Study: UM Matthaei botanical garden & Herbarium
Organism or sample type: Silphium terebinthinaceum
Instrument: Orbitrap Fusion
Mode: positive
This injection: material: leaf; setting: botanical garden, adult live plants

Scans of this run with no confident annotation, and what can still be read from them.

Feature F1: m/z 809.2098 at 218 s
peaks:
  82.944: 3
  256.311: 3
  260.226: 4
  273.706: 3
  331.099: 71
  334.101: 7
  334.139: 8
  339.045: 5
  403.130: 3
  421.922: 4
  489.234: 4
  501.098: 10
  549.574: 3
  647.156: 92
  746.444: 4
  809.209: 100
[M+Na]+ of C34H42O21; a weak lead is COc1ccc(-c2oc3cc(OC4OC(CO)C(O)C(O)C4O)cc(O)c3c(=O)c2OC2OC(COC3OC(C)C(O)C(O)C3O)C(O)C(O)C2O)cc1O or something close to it. Class: Flavonoids.
Peak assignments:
  809.209 C34H42NaO21+ precursor
  647.156 C28H32NaO16+ (loss of C6H10O5)
  331.099 C12H20NaO9+
Chance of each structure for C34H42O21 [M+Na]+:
  COc1ccc(-c2oc3cc(OC4OC(CO)C(O)C(O)C4O)cc(O)c3c(=O)c2OC2OC(COC3OC(C)C(O)C(O)C3O)C(O)C(O)C2O)cc1O 0.37
  COc1cc(-c2oc3cc(OC4OC(CO)C(O)C(O)C4O)cc(O)c3c(=O)c2OC2OC(COC3OC(C)C(O)C(O)C3O)C(O)C(O)C2O)ccc1O 0.15
  COc1cc(-c2oc3cc(OC4OC(COC5OC(C)C(O)C(O)C5O)C(O)C(O)C4O)cc(O)c3c(=O)c2OC2OC(CO)C(O)C(O)C2O)ccc1O 0.11
  something else 0.37

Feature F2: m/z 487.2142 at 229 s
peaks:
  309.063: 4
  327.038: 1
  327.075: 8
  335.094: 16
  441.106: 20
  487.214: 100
The ion is C21H36NaO11+. This ion alone may not settle the call.

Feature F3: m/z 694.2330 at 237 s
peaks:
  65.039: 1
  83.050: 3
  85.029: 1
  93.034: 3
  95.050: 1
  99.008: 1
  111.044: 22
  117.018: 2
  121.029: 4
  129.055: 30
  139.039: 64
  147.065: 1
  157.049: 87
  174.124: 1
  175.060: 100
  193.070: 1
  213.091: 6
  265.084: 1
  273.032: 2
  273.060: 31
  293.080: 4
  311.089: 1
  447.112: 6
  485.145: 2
C32H40NO16+; most likely C32H36O16 as [M+NH4]+. No structure assigned. Class: Organooxygen compounds.
Peak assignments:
  447.112 C18H23O13+
  273.060 C11H13O8+
  213.091 C14H13O2+
  175.060 C7H11O5+
  157.049 C7H9O4+
  139.039 C7H7O3+
  129.055 C6H9O3+
  121.029 C7H5O2+
  111.044 C6H7O2+

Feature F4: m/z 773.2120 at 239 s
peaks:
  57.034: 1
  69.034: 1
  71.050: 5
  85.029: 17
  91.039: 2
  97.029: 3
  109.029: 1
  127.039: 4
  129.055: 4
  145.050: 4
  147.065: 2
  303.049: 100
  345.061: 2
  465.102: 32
C33H41O21+; most likely C33H40O21 as [M+H]+. No structure assigned. Class: Flavonoids.
Peak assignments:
  465.102 C21H21O12+
  303.049 C15H11O7+
  129.055 C6H9O3+
  85.029 C4H5O2+
  71.050 C4H7O+
Chance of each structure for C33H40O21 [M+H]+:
  CC1OC(OC2C(Oc3c(-c4ccc(O)c(O)c4)oc4cc(OC5OC(CO)C(O)C(O)C5O)cc(O)c4c3=O)OC(CO)C(O)C2O)C(O)C(O)C1O 0.08
  CC1OC(OCC2OC(Oc3c(-c4ccc(O)cc4)oc4cc(O)c(OC5OC(CO)C(O)C(O)C5O)c(O)c4c3=O)C(O)C(O)C2O)C(O)C(O)C1O 0.04
  CC1OC(OCC2OC(Oc3cc(O)c4c(=O)c(OC5OC(CO)C(O)C(O)C5O)c(-c5ccc(O)c(O)c5)oc4c3)C(O)C(O)C2O)C(O)C(O)C1O 0.03
  something else 0.85

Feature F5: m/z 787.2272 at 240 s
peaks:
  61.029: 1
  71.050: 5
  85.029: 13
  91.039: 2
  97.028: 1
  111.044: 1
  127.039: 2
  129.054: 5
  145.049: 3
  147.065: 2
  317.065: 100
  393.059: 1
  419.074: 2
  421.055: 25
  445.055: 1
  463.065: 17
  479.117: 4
[M+H]+ of C34H42O21; a weak lead is COc1cc(-c2oc3cc(OC4OC(COC5OC(C)C(O)C(O)C5O)C(O)C(O)C4O)cc(O)c3c(=O)c2OC2OC(CO)C(O)C(O)C2O)ccc1O or something close to it.
Peak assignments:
  479.117 C22H23O12+
  421.055 C22H13O9+
  317.065 C16H13O7+
  129.054 C6H9O3+
  85.029 C4H5O2+
  71.050 C4H7O+
Chance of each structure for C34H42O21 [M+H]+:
  COc1cc(-c2oc3cc(OC4OC(CO)C(O)C(O)C4O)cc(O)c3c(=O)c2OC2OC(COC3OC(C)C(O)C(O)C3O)C(O)C(O)C2O)ccc1O 0.12
  COc1cc(-c2oc3cc(OC4OC(CO)C(O)C(O)C4O)cc(O)c3c(=O)c2OC2OC(CO)C(O)C(O)C2OC2OC(C)C(O)C(O)C2O)ccc1O 0.06
  COc1cc(-c2oc3cc(OC4OC(COC5OC(C)C(O)C(O)C5O)C(O)C(O)C4O)cc(O)c3c(=O)c2OC2OC(CO)C(O)C(O)C2O)ccc1O 0.05
  COc1ccc(-c2oc3cc(OC4OC(CO)C(O)C(O)C4O)cc(O)c3c(=O)c2OC2OC(COC3OC(C)C(O)C(O)C3O)C(O)C(O)C2O)cc1O 0.05
  something else 0.72

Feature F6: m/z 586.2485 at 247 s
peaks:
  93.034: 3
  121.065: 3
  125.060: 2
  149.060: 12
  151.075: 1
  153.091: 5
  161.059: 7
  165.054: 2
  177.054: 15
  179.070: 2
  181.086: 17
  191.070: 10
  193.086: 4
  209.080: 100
[M+NH4]+ of C27H36O13; a weak lead is Citrusin B, COc1cc(C(O)C(CO)Oc2c(OC)cc(C=CCO)cc2OC)ccc1OC1OC(CO)C(O)C(O)C1O or something close to it.
Peak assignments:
  209.080 C11H13O4+
  193.086 C11H13O3+
  191.070 C11H11O3+
  181.086 C10H13O3+
  177.054 C10H9O3+
  161.059 C10H9O2+
  153.091 C9H13O2+
  149.060 C9H9O2+
Chance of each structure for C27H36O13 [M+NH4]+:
  Citrusin B, COc1cc(C(O)C(CO)Oc2c(OC)cc(C=CCO)cc2OC)ccc1OC1OC(CO)C(O)C(O)C1O 0.30
  Guaiacylglycerol beta-sinapyl ether 7-O-glucoside, COc1cc(C(OC2OC(CO)C(O)C(O)C2O)C(CO)Oc2c(OC)cc(C=CCO)cc2OC)ccc1O 0.11
  COc1cc(C(O)C(CO)Oc2c(OC)cc(C=CCOC3OC(CO)C(O)C(O)C3O)cc2OC)ccc1O 0.03
  something else 0.56

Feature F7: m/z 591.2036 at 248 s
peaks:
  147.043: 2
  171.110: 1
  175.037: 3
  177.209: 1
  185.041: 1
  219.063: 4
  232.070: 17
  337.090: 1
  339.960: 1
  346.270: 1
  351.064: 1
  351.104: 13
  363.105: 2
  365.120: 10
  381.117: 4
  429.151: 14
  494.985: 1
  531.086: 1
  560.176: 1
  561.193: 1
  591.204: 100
[M+Na]+ of C27H36O13; a weak lead is Citrusin B, COc1cc(C(O)C(CO)Oc2c(OC)cc(C=CCO)cc2OC)ccc1OC1OC(CO)C(O)C(O)C1O or something close to it. Class: Lignan glycosides.
Peak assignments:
  591.204 C27H36NaO13+ precursor
  561.193 C26H34NaO12+ (loss of CH2O)
  429.151 C21H26NaO8+ (loss of C6H10O5)
  381.117 C18H21O9+
  365.120 C16H22NaO8+
  363.105 C16H20NaO8+
  351.104 C15H20NaO8+
  337.090 C14H18NaO8+
  232.070 C11H13NaO4+•
  219.063 C10H12NaO4+
  185.041 C6H10NaO5+
  175.037 C8H8NaO3+
  147.043 C9H7O2+
Chance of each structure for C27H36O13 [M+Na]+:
  Citrusin B, COc1cc(C(O)C(CO)Oc2c(OC)cc(C=CCO)cc2OC)ccc1OC1OC(CO)C(O)C(O)C1O 0.61
  something else 0.39

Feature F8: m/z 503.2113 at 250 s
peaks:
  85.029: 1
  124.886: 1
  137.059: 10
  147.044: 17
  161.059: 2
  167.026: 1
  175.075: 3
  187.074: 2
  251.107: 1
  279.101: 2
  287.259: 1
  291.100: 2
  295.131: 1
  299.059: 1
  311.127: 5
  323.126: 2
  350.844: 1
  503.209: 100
C22H32N4NaO8+; most likely C22H32N4O8 as [M+Na]+. No structure assigned. Class: Polypeptides. This ion alone may not settle the call.
Peak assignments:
  503.209 C22H32N4NaO8+ precursor
  311.127 C19H19O4+ (loss of C3H13N4NaO4)
  299.059 C8H12N4NaO7+
  251.107 C17H15O2+
  187.074 C12H11O2+
  175.075 C11H11O2+
  161.059 C10H9O2+
  147.044 C9H7O2+
  137.059 C8H9O2+
  85.029 C4H5O2+

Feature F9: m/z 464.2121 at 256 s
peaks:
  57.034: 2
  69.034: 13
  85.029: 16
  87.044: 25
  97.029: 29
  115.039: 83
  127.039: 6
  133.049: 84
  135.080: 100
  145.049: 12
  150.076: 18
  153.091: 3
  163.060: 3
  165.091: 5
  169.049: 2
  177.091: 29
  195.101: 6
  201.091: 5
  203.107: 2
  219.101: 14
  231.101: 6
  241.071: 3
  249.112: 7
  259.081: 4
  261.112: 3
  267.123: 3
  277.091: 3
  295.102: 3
[M+NH4]+ of C20H30O11; a weak lead is COc1ccc(CCOC2OC(COC3OC(CO)C(O)C3O)C(O)C(O)C2O)cc1 or something close to it. Class: Organooxygen compounds.
Peak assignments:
  249.112 C14H17O4+
  231.101 C14H15O3+
  219.101 C13H15O3+
  201.091 C13H13O2+
  195.101 C11H15O3+
  177.091 C11H13O2+
  165.091 C10H13O2+
  150.076 C5H12NO4+
  145.049 C6H9O4+
  135.080 C9H11O+
  133.049 C5H9O4+
  127.039 C6H7O3+
  115.039 C5H7O3+
  97.029 C5H5O2+
  87.044 C4H7O2+
  85.029 C4H5O2+
  69.034 C4H5O+
Chance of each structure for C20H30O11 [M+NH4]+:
  COc1ccc(CCOC2OC(COC3OC(CO)C(O)C3O)C(O)C(O)C2O)cc1 0.36
  COc1ccc(CCOC2OC(COC3OCC(O)C(O)C3O)C(O)C(O)C2O)cc1 0.04
  something else 0.60

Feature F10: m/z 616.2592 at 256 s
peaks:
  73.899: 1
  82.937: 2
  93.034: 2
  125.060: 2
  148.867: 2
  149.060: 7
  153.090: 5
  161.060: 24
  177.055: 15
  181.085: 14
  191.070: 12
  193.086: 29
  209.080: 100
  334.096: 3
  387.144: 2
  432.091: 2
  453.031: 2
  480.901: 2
[M+NH4]+ of C28H38O14; a weak lead is COc1cc(C=CCO)cc(OC)c1OC(CO)C(O)c1cc(OC)c(OC2OC(CO)C(O)C(O)C2O)c(OC)c1 or something close to it. Class: Lignan glycosides.
Peak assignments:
  209.080 C11H13O4+
  193.086 C11H13O3+
  191.070 C11H11O3+
  181.085 C10H13O3+
  177.055 C10H9O3+
  161.060 C10H9O2+
  153.090 C9H13O2+
  149.060 C9H9O2+
Chance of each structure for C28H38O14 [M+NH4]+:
  COc1cc(C=CCO)cc(OC)c1OC(CO)C(O)c1cc(OC)c(OC2OC(CO)C(O)C(O)C2O)c(OC)c1 0.11
  COc1cc(C(O)C(COC2OC(CO)C(O)C(O)C2O)Oc2c(OC)cc(C=CCO)cc2OC)cc(OC)c1O 0.09
  COc1cc(C(O)C(CO)Oc2c(OC)cc(C=CCOC3OC(CO)C(O)C(O)C3O)cc2OC)cc(OC)c1O 0.04
  COc1cc(C(O)C(COC2C(O)OC(CO)C(O)C2O)Oc2c(OC)cc(C=CCO)cc2OC)cc(OC)c1O 0.03
  something else 0.73

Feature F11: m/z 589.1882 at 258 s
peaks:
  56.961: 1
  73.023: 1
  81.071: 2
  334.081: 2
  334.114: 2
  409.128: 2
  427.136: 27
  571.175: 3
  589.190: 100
Tentative composition C27H34NaO13+.
Peak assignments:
  589.190 C27H34NaO13+ precursor
  427.136 C21H24NaO8+ (loss of C6H10O5)
  81.071 C6H9+

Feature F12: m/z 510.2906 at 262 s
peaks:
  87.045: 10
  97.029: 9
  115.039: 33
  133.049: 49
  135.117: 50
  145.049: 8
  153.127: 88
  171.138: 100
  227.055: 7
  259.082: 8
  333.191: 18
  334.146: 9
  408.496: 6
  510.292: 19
Tentative composition C23H44NO11+. A better scan would help confirm this.
Peak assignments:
  510.292 C23H44NO11+ precursor
  333.191 C16H29O7+ (loss of C7H15NO4)
  259.082 C11H15O7+
  227.055 C10H11O6+
  171.138 C10H19O2+
  153.127 C10H17O+
  145.049 C6H9O4+
  135.117 C10H15+
  133.049 C5H9O4+
  115.039 C5H7O3+
  97.029 C5H5O2+
  87.045 C4H7O2+

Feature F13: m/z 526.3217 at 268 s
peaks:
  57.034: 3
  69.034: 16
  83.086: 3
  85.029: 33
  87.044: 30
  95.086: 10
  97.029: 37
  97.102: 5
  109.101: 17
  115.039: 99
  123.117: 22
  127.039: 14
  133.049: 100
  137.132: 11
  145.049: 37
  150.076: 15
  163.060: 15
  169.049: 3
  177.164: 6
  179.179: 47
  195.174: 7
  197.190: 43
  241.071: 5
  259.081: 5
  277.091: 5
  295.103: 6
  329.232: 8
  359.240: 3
[M+NH4]+ of C24H44O11; a weak lead is CC(O)CCC1C(C)CC(OC2OC(COC3OCC(O)(CO)C3O)C(O)C(O)C2O)CC1(C)C or something close to it.
Peak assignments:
  329.232 C18H33O5+ (loss of C6H15NO6)
  295.103 C11H19O9+
  277.091 C11H17O8+
  259.081 C11H15O7+
  241.071 C11H13O6+
  197.190 C13H25O+
  195.174 C13H23O+
  179.179 C13H23+
  177.164 C13H21+
  163.060 C6H11O5+
  150.076 C5H12NO4+
  145.049 C6H9O4+
  137.132 C10H17+
  133.049 C5H9O4+
  127.039 C6H7O3+
  123.117 C9H15+
  115.039 C5H7O3+
  109.101 C8H13+
  97.102 C7H13+
  97.029 C5H5O2+
  95.086 C7H11+
  87.044 C4H7O2+
  85.029 C4H5O2+
  69.034 C4H5O+

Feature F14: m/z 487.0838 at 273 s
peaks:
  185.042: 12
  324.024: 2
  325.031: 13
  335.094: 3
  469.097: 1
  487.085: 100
[M+Na]+ of C21H20O12; a weak lead is Hyperoside, O=c1c(OC2OC(CO)C(O)C(O)C2O)c(-c2ccc(O)c(O)c2)oc2cc(O)cc(O)c12 or something close to it. Class: Flavonoids.
Peak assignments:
  487.085 C21H20NaO12+ precursor
  325.031 C15H10NaO7+ (loss of C6H10O5)
  324.024 C15H9NaO7+•
  185.042 C6H10NaO5+
Chance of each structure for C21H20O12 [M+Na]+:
  Hyperoside, O=c1c(OC2OC(CO)C(O)C(O)C2O)c(-c2ccc(O)c(O)c2)oc2cc(O)cc(O)c12 0.64
  Isoquercitroside, O=c1c(OC2OC(C(O)CO)C(O)C2O)c(-c2ccc(O)c(O)c2)oc2cc(O)cc(O)c12 0.08
  something else 0.28

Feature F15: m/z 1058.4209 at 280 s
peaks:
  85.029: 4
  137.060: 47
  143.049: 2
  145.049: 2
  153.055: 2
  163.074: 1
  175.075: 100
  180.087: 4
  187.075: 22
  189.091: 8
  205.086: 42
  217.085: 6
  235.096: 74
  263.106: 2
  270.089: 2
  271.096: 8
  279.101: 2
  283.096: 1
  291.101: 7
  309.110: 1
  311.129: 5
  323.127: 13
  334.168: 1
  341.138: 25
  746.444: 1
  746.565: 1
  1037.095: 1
C52H68NO22+; most likely C26H32O11 as [2M+NH4]+. No structure assigned. This ion alone may not settle the call.
Peak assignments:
  341.138 C20H21O5+
  323.127 C20H19O4+
  291.101 C19H15O3+
  271.096 C16H15O4+
  235.096 C13H15O4+
  217.085 C13H13O3+
  205.086 C12H13O3+
  189.091 C12H13O2+
  187.075 C12H11O2+
  180.087 C6H14NO5+
  175.075 C11H11O2+
  137.060 C8H9O2+
